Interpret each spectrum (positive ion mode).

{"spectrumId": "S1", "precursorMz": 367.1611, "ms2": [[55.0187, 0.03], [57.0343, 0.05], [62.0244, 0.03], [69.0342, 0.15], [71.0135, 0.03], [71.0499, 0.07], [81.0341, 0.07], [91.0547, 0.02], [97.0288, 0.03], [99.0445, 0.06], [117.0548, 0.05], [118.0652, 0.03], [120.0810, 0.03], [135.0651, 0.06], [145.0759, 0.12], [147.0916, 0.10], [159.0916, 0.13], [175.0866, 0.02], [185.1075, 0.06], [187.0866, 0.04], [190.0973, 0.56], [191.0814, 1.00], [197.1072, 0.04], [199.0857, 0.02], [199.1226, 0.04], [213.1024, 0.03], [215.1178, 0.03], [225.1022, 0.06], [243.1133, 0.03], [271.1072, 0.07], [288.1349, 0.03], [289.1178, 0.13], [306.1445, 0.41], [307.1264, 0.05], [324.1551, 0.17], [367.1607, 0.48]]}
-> Ion C16H23N4O6+, likely [M+H]+ of C16H22N4O6; structure open. Confidence 0.74. Energy setting: 27.5.
Peak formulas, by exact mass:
  57.0343 C3H5O+
  69.0342 C4H5O+
  71.0499 C4H7O+
  81.0341 C5H5O+
  99.0445 C5H7O2+
  117.0548 C5H9O3+
  135.0651 C5H11O4+
  145.0759 C9H9N2+
  147.0916 C9H11N2+
  159.0916 C10H11N2+
  185.1075 C12H13N2+ loss of C4H10N2O6
  190.0973 C10H12N3O+ loss of C6H11NO5
  191.0814 C10H11N2O2+ loss of C6H12N2O4
  225.1022 C14H13N2O+ loss of C2H10N2O5
  271.1072 C15H15N2O3+ loss of CH8N2O3
  289.1178 C15H17N2O4+ loss of CH6N2O2
  306.1445 C15H20N3O4+ loss of CH3NO2
  324.1551 C15H22N3O5+ loss of HNCO
  367.1607 precursor

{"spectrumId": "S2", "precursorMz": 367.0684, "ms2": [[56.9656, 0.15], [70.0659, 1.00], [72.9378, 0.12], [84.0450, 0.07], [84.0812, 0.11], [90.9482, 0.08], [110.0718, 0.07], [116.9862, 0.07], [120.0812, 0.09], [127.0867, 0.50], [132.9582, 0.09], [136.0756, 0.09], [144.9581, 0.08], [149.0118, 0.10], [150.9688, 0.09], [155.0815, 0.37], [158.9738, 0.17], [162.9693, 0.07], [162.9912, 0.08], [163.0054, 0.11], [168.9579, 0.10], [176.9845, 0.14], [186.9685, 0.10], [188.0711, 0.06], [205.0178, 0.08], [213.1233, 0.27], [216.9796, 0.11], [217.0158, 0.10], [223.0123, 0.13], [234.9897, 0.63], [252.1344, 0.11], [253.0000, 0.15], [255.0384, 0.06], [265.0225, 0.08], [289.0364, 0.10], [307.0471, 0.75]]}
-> Losses from the precursor: C2H4O2 to 307.0471. By mass alone: 155.0815 C7H11N2O2+, 136.0756 C8H10NO+, 127.0867 C6H11N2O+, 120.0812 C8H10N+, 110.0718 C5H8N3+, 84.0812 C5H10N+. No confident formula. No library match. Energy setting: 27.5.

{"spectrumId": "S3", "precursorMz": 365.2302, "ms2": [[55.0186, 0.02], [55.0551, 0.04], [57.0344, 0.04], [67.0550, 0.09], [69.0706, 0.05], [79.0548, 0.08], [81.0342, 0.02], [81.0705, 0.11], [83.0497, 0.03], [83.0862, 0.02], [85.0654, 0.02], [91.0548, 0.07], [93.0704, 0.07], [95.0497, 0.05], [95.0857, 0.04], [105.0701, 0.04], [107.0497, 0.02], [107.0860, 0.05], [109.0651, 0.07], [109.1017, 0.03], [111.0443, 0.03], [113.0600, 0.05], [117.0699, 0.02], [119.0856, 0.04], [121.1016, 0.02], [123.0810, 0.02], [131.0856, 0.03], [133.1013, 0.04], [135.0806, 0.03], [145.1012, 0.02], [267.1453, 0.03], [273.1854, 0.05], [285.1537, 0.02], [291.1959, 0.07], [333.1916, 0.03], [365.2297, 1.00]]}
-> By mass alone: 145.1012 C11H13+, 135.0806 C9H11O+, 133.1013 C10H13+, 131.0856 C10H11+, 123.0810 C8H11O+, 121.1016 C9H13+, 119.0856 C9H11+, 117.0699 C9H9+, 113.0600 C6H9O2+, 111.0443 C6H7O2+, 109.1017 C8H13+, 109.0651 C7H9O+, 107.0860 C8H11+, 107.0497 C7H7O+, 105.0701 C8H9+, 95.0857 C7H11+, 95.0497 C6H7O+, 93.0704 C7H9+, 91.0548 C7H7+, 83.0497 C5H7O+. Possible markers: 91.0548 (benzyl or tropylium). No confident formula. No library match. Energy setting: 27.5.

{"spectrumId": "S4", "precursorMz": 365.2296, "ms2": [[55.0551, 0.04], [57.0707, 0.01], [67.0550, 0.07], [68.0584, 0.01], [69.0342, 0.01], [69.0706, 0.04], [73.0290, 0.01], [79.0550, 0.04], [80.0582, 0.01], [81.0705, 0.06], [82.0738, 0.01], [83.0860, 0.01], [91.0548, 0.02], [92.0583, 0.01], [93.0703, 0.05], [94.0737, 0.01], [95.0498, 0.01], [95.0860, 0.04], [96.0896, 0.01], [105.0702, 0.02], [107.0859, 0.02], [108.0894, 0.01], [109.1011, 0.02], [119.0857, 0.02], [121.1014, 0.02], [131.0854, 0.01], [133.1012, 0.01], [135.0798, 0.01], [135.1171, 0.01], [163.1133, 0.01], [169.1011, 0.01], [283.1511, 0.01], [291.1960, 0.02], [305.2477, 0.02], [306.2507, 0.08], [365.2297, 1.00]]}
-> By mass alone: 169.1011 C13H13+, 135.1171 C10H15+, 133.1012 C10H13+, 131.0854 C10H11+, 121.1014 C9H13+, 119.0857 C9H11+, 109.1011 C8H13+, 107.0859 C8H11+, 105.0702 C8H9+, 95.0860 C7H11+, 93.0703 C7H9+, 91.0548 C7H7+, 83.0860 C6H11+. Possible markers: 91.0548 (benzyl or tropylium). No confident formula. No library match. Energy setting: 27.5.

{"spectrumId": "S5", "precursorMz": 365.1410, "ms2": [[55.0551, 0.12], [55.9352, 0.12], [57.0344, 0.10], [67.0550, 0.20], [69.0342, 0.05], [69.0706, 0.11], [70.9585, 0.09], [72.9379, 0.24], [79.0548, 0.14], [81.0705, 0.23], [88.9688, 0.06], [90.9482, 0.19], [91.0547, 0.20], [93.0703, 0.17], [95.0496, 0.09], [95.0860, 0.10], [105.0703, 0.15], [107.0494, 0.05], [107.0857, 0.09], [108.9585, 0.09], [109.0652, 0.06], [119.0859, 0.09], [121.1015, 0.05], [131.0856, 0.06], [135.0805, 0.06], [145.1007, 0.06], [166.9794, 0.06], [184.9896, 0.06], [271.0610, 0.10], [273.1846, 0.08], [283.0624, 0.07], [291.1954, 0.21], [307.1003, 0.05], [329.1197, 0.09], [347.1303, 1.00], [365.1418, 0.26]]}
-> Reads as iron adduct ion (FeC18H29O4+). Confidence 0.56. Energy setting: 27.5.

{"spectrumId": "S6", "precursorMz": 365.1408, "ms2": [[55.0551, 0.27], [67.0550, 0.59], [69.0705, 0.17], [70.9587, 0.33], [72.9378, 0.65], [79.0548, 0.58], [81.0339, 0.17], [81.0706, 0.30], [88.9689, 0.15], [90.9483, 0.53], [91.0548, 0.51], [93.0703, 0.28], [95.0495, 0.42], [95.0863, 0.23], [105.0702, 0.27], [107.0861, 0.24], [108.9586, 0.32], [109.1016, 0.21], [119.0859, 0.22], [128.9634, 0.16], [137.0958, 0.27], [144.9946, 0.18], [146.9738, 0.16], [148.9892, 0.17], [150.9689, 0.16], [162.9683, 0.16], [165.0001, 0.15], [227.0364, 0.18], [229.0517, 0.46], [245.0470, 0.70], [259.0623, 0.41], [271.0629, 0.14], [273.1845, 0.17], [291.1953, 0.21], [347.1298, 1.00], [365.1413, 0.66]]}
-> Losses from the precursor: H2O to 347.1298. By mass alone: 137.0958 C9H13O+, 119.0859 C9H11+, 109.1016 C8H13+, 107.0861 C8H11+, 105.0702 C8H9+, 95.0495 C6H7O+, 93.0703 C7H9+, 81.0339 C5H5O+. No confident formula. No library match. Energy setting: 27.5.

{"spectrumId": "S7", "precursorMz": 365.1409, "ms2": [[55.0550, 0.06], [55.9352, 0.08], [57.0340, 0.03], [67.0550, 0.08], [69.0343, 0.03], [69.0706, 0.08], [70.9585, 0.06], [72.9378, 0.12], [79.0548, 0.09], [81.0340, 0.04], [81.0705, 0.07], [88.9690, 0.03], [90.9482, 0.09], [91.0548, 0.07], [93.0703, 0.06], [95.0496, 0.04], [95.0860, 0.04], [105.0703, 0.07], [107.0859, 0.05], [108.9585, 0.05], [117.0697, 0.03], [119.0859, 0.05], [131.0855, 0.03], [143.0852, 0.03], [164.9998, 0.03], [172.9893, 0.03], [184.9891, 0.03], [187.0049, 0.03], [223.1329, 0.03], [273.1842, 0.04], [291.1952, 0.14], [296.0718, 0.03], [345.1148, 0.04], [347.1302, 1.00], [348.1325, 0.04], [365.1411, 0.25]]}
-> Reads as iron adduct ion (FeC18H29O4+). Confidence 0.56. Energy setting: 27.5.

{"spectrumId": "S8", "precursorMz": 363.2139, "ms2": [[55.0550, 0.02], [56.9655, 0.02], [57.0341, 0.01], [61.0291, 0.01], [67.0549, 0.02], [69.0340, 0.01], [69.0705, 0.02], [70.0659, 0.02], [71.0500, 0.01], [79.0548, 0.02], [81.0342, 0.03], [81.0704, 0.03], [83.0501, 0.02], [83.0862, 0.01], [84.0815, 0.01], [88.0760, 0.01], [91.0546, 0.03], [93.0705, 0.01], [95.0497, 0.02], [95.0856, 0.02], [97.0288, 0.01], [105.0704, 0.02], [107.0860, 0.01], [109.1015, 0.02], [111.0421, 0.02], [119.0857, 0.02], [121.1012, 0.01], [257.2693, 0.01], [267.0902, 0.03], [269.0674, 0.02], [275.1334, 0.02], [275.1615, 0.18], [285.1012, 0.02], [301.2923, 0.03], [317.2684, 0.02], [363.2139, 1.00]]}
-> By mass alone: 121.1012 C9H13+, 119.0857 C9H11+, 109.1015 C8H13+, 107.0860 C8H11+, 105.0704 C8H9+, 97.0288 C5H5O2+, 95.0856 C7H11+, 95.0497 C6H7O+, 91.0546 C7H7+, 88.0760 C4H10NO+, 81.0704 C6H9+, 79.0548 C6H7+, 69.0340 C4H5O+. No confident formula. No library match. Energy setting: 27.5.

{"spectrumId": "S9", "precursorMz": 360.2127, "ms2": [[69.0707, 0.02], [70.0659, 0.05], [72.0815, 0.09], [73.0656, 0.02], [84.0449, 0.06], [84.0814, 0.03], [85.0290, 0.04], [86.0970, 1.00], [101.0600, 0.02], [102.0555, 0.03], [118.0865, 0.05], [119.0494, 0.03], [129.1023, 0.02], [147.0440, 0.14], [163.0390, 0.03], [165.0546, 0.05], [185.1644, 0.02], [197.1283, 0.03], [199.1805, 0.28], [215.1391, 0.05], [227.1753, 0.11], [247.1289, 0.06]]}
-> Ion C16H30N3O6+, likely [M+H]+ of C16H29N3O6; structure open. Confidence 0.96. Energy setting: 27.5.
Chance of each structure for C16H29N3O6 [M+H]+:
  Ile-Ile-Asp, CCC(C)C(N)C(=O)NC(C(=O)NC(CC(=O)O)C(=O)O)C(C)CC, p=11%
  Ile-Leu-Asp, CCC(C)C(N)C(=O)NC(CC(C)C)C(=O)NC(CC(=O)O)C(=O)O, p=9%
  Leu-Ile-Asp, CCC(C)C(NC(=O)C(N)CC(C)C)C(=O)NC(CC(=O)O)C(=O)O, p=8%
  Leu-Leu-Asp, CC(C)CC(N)C(=O)NC(CC(C)C)C(=O)NC(CC(=O)O)C(=O)O, p=6%
  none of these, p=66%
Peak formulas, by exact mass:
  70.0659 C4H8N+
  72.0815 C4H10N+
  84.0449 C4H6NO+
  86.0970 C5H12N+
  118.0865 C5H12NO2+
  147.0440 C9H7O2+
  165.0546 C9H9O3+ loss of C7H21N3O3
  199.1805 C11H23N2O+ loss of C5H7NO5
  215.1391 C10H19N2O3+ loss of C6H11NO3
  227.1753 C12H23N2O2+ loss of C4H7NO4
  247.1289 C10H19N2O5+ loss of C6H11NO

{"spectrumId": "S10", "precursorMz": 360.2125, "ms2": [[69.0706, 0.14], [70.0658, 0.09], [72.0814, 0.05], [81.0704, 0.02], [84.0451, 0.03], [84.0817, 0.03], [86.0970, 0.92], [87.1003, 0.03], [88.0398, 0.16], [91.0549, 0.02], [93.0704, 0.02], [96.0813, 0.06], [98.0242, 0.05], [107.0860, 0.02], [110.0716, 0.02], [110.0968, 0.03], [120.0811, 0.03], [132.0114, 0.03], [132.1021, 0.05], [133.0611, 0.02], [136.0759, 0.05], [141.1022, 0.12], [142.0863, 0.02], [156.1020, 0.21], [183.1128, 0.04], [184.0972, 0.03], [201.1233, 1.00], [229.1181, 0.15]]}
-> [M+H]+ of C16H29N3O6; a weak lead is Asp-Leu-Ile, CCC(C)C(NC(=O)C(CC(C)C)NC(=O)C(N)CC(=O)O)C(=O)O or something close to it. Class: Polypeptides. Confidence 0.51. Energy setting: 27.5.
Peak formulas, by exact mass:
  69.0706 C5H9+
  70.0658 C4H8N+
  72.0814 C4H10N+
  86.0970 C5H12N+
  88.0398 C3H6NO2+
  96.0813 C6H10N+
  98.0242 C4H4NO2+
  132.1021 C6H14NO2+
  136.0759 C8H10NO+
  141.1022 C7H13N2O+
  156.1020 C8H14NO2+
  183.1128 C9H15N2O2+ loss of C7H15NO4
  201.1233 C9H17N2O3+ loss of C7H13NO3
  229.1181 C10H17N2O4+ loss of C6H13NO2

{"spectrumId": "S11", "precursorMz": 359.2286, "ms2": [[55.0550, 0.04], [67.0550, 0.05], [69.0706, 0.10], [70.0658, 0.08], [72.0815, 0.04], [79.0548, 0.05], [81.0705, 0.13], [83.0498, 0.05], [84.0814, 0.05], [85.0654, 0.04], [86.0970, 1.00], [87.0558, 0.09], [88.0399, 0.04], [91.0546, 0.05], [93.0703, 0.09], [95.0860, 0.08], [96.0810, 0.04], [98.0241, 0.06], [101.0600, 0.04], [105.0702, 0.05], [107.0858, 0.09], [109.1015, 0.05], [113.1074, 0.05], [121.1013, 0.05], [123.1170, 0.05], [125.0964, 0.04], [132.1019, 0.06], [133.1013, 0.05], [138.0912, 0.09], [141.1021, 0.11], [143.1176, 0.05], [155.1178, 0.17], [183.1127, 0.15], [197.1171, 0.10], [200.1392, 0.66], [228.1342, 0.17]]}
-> [M+H]+ of C16H30N4O5; a weak lead is Asn-Leu-Ile, CCC(C)C(NC(=O)C(CC(C)C)NC(=O)C(N)CC(N)=O)C(=O)O or something close to it. Class: Polypeptides. Confidence 0.51. Energy setting: 27.5.
Chance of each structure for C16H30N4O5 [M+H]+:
  Asn-Ile-Ile, CCC(C)C(NC(=O)C(NC(=O)C(N)CC(N)=O)C(C)CC)C(=O)O, p=10%
  Asn-Ile-Leu, CCC(C)C(NC(=O)C(N)CC(N)=O)C(=O)NC(CC(C)C)C(=O)O, p=4%
  Asn-Leu-Ile, CCC(C)C(NC(=O)C(CC(C)C)NC(=O)C(N)CC(N)=O)C(=O)O, p=4%
  none of these, p=82%
Peak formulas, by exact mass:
  55.0550 C4H7+
  67.0550 C5H7+
  69.0706 C5H9+
  70.0658 C4H8N+
  72.0815 C4H10N+
  79.0548 C6H7+
  81.0705 C6H9+
  83.0498 C5H7O+
  84.0814 C5H10N+
  86.0970 C5H12N+
  87.0558 C3H7N2O+
  91.0546 C7H7+
  93.0703 C7H9+
  95.0860 C7H11+
  96.0810 C6H10N+
  98.0241 C4H4NO2+
  101.0600 C5H9O2+
  105.0702 C8H9+
  107.0858 C8H11+
  109.1015 C8H13+
  113.1074 C6H13N2+
  121.1013 C9H13+
  123.1170 C9H15+
  132.1019 C6H14NO2+
  133.1013 C10H13+
  138.0912 C8H12NO+
  141.1021 C7H13N2O+
  143.1176 C7H15N2O+
  155.1178 C8H15N2O+
  183.1127 C9H15N2O2+ loss of C7H16N2O3
  197.1171 C11H17O3+ loss of C5H14N4O2
  200.1392 C9H18N3O2+ loss of C7H13NO3
  228.1342 C10H18N3O3+ loss of C6H13NO2

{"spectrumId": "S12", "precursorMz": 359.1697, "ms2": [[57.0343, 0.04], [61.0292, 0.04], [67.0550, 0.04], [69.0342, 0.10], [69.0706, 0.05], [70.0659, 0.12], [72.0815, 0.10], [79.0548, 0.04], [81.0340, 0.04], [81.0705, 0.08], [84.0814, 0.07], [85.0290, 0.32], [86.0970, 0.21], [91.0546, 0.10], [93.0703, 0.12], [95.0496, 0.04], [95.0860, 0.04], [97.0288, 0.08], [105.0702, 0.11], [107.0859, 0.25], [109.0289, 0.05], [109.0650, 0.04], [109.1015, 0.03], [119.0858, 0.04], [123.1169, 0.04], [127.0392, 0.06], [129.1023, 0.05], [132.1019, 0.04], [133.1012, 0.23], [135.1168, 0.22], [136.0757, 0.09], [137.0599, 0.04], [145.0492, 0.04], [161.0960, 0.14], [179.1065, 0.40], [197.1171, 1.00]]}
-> Losses from the precursor: C6H10O5 to 197.1171, C6H12O6 to 179.1065. By mass alone: 161.0960 C11H13O+, 136.0757 C8H10NO+, 135.1168 C10H15+, 133.1012 C10H13+, 127.0392 C6H7O3+, 107.0859 C8H11+, 105.0702 C8H9+, 97.0288 C5H5O2+, 93.0703 C7H9+, 91.0546 C7H7+, 86.0970 C5H12N+, 85.0290 C4H5O2+. Possible markers: 86.0970 (leucine or isoleucine immonium). No confident formula. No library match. Energy setting: 27.5.

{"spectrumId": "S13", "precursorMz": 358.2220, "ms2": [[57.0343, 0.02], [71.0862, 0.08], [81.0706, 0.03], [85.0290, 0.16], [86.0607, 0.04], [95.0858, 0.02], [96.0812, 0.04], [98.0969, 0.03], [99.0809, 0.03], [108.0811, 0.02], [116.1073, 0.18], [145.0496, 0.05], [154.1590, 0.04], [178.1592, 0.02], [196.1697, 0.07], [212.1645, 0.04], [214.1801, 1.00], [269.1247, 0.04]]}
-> Candidate ion formulas, none certain: C18H32NO6+ (score 0.60, explains 72%). Under C18H32NO6+: fragments: 214.1801 C12H24NO2+, 212.1645 C12H22NO2+, 196.1697 C12H22NO+, 154.1590 C10H20N+, 145.0496 C6H9O4+, 85.0290 C4H5O2+, 71.0862 C5H11+. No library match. Energy setting: 27.5.

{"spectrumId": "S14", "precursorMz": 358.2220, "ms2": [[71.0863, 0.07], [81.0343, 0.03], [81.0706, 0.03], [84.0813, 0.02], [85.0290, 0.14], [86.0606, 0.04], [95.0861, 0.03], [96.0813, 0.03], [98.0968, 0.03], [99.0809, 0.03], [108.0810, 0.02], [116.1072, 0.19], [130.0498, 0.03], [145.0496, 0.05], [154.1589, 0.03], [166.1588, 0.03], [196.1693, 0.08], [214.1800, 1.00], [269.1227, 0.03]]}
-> Candidate ion formulas, none certain: C18H32NO6+ (score 0.68, explains 74%). Under C18H32NO6+: main product ions: 214.1800 C12H24NO2+, 196.1693 C12H22NO+, 145.0496 C6H9O4+, 85.0290 C4H5O2+, 71.0863 C5H11+. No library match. Energy setting: 27.5.

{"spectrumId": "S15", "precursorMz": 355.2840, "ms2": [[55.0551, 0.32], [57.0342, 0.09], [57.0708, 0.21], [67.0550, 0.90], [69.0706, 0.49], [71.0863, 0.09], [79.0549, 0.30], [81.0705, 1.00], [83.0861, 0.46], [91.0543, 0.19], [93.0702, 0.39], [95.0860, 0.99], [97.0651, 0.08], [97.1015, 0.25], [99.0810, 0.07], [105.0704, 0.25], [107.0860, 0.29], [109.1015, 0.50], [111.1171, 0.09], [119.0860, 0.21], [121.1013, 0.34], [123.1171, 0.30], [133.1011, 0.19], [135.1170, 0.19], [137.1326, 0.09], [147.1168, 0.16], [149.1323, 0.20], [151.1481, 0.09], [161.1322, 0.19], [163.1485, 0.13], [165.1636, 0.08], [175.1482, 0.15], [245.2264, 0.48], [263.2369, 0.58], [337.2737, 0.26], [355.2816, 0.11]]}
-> Ion C21H39O4+, likely [M+H]+ of C21H38O4; structure open. Confidence 0.97. Energy setting: 27.5.
Peak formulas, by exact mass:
  55.0551 C4H7+
  57.0342 C3H5O+
  57.0708 C4H9+
  67.0550 C5H7+
  69.0706 C5H9+
  71.0863 C5H11+
  79.0549 C6H7+
  81.0705 C6H9+
  83.0861 C6H11+
  91.0543 C7H7+
  93.0702 C7H9+
  95.0860 C7H11+
  97.0651 C6H9O+
  97.1015 C7H13+
  99.0810 C6H11O+
  105.0704 C8H9+
  107.0860 C8H11+
  109.1015 C8H13+
  111.1171 C8H15+
  119.0860 C9H11+
  121.1013 C9H13+
  123.1171 C9H15+
  133.1011 C10H13+
  135.1170 C10H15+
  137.1326 C10H17+
  147.1168 C11H15+
  149.1323 C11H17+
  151.1481 C11H19+
  161.1322 C12H17+ loss of C9H22O4
  163.1485 C12H19+ loss of C9H20O4
  165.1636 C12H21+ loss of C9H18O4
  175.1482 C13H19+ loss of C8H20O4
  245.2264 C18H29+ loss of C3H10O4
  263.2369 C18H31O+ loss of C3H8O3
  337.2737 C21H37O3+ loss of H2O
  355.2816 precursor

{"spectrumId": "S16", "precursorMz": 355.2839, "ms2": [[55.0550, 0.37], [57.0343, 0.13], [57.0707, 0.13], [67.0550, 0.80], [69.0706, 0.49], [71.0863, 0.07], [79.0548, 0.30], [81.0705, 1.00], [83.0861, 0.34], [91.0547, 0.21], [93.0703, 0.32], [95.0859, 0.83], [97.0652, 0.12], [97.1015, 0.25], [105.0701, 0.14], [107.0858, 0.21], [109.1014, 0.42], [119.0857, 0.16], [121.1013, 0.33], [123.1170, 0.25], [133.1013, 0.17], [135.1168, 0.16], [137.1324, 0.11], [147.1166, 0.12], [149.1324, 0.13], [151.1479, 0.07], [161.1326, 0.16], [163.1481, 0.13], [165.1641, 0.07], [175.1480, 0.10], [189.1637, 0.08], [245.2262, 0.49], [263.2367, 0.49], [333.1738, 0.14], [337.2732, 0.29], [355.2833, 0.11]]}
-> Ion C21H39O4+, likely [M+H]+ of C21H38O4; structure open. Confidence 0.97. Energy setting: 27.5.
Peak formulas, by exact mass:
  55.0550 C4H7+
  57.0343 C3H5O+
  57.0707 C4H9+
  67.0550 C5H7+
  69.0706 C5H9+
  71.0863 C5H11+
  79.0548 C6H7+
  81.0705 C6H9+
  83.0861 C6H11+
  91.0547 C7H7+
  93.0703 C7H9+
  95.0859 C7H11+
  97.0652 C6H9O+
  97.1015 C7H13+
  105.0701 C8H9+
  107.0858 C8H11+
  109.1014 C8H13+
  119.0857 C9H11+
  121.1013 C9H13+
  123.1170 C9H15+
  133.1013 C10H13+
  135.1168 C10H15+
  137.1324 C10H17+
  147.1166 C11H15+
  149.1324 C11H17+
  151.1479 C11H19+
  161.1326 C12H17+ loss of C9H22O4
  163.1481 C12H19+ loss of C9H20O4
  165.1641 C12H21+ loss of C9H18O4
  175.1480 C13H19+ loss of C8H20O4
  189.1637 C14H21+ loss of C7H18O4
  245.2262 C18H29+ loss of C3H10O4
  263.2367 C18H31O+ loss of C3H8O3
  337.2732 C21H37O3+ loss of H2O
  355.2833 precursor

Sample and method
Organism listed for the study: Vachellia farnesiana
MS platform: Q Exactive
Project: Reference metabolome of Vachellia farnesiana, several tissues, redundant spectra removed
